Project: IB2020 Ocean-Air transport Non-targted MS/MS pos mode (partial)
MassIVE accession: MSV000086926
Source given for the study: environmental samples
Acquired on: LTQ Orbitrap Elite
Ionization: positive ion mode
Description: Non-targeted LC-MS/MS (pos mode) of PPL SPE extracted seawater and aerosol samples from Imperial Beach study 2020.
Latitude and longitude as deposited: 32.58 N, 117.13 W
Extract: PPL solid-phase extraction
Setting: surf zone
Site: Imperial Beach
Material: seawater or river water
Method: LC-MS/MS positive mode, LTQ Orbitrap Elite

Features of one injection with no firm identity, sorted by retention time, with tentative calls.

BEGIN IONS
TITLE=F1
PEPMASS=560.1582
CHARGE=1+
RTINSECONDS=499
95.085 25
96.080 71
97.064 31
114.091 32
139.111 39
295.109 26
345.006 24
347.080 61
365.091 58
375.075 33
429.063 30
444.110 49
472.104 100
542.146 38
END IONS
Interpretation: Mass differences fit H2O to 542.146. Small ions: 139.111 C9H15O+, 114.091 C6H12NO+, 97.064 C6H9O+, 96.080 C6H10N+, 95.085 C7H11+. Ranked ion formulas (unconfirmed): C30H27ClN3O6+ 0.09.

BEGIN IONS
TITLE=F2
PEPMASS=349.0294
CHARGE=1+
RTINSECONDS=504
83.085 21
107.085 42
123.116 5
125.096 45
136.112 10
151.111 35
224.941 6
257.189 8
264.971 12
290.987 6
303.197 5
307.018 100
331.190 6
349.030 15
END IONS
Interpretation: Mass differences fit C2H2O to 307.018. Ranked ion formulas (unconfirmed): C10H15NaO10P+ 0.52; C14H14BrN4O2+ 0.31. Top candidate: [M+Na]+ of C10H15O10P. Assuming C10H15NaO10P+: assigned ions: 307.018 C8H13NaO9P+, 290.987 C7H9NaO9P+, 264.971 C5H7NaO9P+, 224.941 C2H3NaO9P+, 125.096 C8H13O+, 107.085 C8H11+, 83.085 C6H11+.

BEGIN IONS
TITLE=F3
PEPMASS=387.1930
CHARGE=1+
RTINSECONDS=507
83.049 3
101.060 2
175.015 13 C8H8KO2+
231.078 8 C12H16KO2+
275.067 11 C13H16KO4+
331.130 100 C17H24KO4+
369.206 3
END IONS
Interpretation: Ion formula probably C21H32KO4+. This ion alone may not settle the call. (p = 0.54)

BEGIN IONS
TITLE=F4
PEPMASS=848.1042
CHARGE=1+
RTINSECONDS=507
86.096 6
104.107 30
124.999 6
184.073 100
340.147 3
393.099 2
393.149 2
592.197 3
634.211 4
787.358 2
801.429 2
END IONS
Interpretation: Small ions: 104.107 C5H14NO+, 86.096 C5H12N+. Possible markers: 104.107 (choline).

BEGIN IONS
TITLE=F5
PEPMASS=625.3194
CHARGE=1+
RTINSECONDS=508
189.111 4 C9H17O4+
211.093 42 C9H16NaO4+
212.097 4
227.127 14 C12H19O4+
249.109 3
415.231 4 C21H35O8+
437.213 100 C21H34NaO8+
438.217 22
439.219 2
625.317 82 C30H50NaO12+ precursor
END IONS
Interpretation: Ion formula probably C30H50NaO12+.

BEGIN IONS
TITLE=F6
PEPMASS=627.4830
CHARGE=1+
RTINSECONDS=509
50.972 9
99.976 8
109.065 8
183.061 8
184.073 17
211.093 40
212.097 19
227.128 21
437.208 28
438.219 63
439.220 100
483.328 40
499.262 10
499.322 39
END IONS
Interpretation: Ion formula probably C36H67O8+. A better scan would help confirm this.

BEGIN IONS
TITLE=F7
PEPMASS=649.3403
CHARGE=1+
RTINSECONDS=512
347.094 2 C12H20NaO10+
487.286 22 C23H44NaO9+
488.289 6
489.292 1
649.338 100 C29H54NaO14+ precursor
END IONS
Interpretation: Ion C29H54NaO14+, likely [M+Na]+ of C29H54O14; structure open. Likely class: Glycerolipids. (p = 0.97)

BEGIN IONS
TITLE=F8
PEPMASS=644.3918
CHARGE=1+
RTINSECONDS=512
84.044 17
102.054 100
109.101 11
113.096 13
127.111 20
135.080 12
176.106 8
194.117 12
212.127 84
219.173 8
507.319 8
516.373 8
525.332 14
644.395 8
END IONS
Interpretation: Small ions: 135.080 C9H11O+, 127.111 C8H15O+, 113.096 C7H13O+, 109.101 C8H13+, 102.054 C4H8NO2+, 84.044 C4H6NO+. Possible markers: 84.044 (glutamate or glutamine fragment). Ranked ion formulas (unconfirmed): C35H54N3O8+ 0.09.

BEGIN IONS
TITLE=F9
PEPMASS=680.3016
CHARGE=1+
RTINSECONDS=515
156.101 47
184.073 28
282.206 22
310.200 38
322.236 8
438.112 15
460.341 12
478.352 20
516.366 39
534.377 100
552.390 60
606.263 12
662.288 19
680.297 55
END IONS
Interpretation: Mass differences fit H2O to 662.288. Small ions: 156.101 C8H14NO2+.

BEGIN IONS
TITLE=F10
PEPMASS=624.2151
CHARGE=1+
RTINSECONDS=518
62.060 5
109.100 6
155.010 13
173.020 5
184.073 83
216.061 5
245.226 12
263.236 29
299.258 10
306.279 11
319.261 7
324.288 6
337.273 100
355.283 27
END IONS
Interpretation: Small ions: 109.100 C8H13+, 62.060 C2H8NO+.

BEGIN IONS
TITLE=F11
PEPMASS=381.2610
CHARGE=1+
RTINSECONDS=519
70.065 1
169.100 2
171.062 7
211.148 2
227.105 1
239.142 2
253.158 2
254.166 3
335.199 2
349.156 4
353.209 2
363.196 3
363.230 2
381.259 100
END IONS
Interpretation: Small ions: 169.100 C13H13+, 70.065 C4H8N+. Possible markers: 70.065 (proline immonium).

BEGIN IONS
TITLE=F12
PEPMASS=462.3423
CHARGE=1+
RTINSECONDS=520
86.096 1
104.107 45 C5H14NO+
105.110 2
132.102 14 C6H14NO2+
462.341 100 C24H48NO7+ precursor
END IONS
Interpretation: Tentatively LDGCC 14:0, CCCCCCCCCCCCCC(=O)OCC(O)COC(OCC[N+](C)(C)C)C(=O)[O-] or a related isomer (C24H47NO7, [M+H]+). (p = 0.63).
Candidates for C24H47NO7 [M+H]+, with the chance of each: LDGCC 14:0, CCCCCCCCCCCCCC(=O)OCC(O)COC(OCC[N+](C)(C)C)C(=O)[O-], p=0.63 | none of these, p=0.37

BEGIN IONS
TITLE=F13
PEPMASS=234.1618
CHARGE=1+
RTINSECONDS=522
81.070 3 C6H9+
83.085 9 C6H11+
97.101 8 C7H13+
100.075 5 C5H10NO+
107.085 4 C8H11+
111.080 4 C7H11O+
114.091 6 C6H12NO+
121.101 4 C9H13+
125.096 4 C8H13O+
128.107 4 C7H14NO+
163.148 24
181.158 13
198.185 21 C12H24NO+
234.162 100 C12H25ClNO+ precursor
END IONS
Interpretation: Ion formula probably C12H25ClNO+. (p = 0.79)

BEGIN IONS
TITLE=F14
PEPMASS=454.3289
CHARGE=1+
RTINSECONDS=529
86.096 4 C5H12N+
104.106 100 C5H14NO+
124.999 3
184.073 24 C5H15NO4P+
454.329 26 C22H49NO6P+ precursor
END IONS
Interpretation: Probably LPC O-14:0, C22H48NO6P, as [M+H]+. (p = 0.80)

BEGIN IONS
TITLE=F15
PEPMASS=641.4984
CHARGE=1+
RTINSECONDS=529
81.069 65 C6H9+
95.085 86 C7H11+
105.069 80 C8H9+
109.101 70 C8H13+
119.085 44 C9H11+
121.101 100 C9H13+
123.116 49 C9H15+
133.100 46 C10H13+
135.116 95 C10H15+
145.101 50 C11H13+
147.116 55 C11H15+
149.132 63 C11H17+
157.086 72 C8H13O3+
369.350 80
END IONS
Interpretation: Ion C37H69O8+, likely [M+H]+ of C37H68O8; structure open. (p = 0.87)
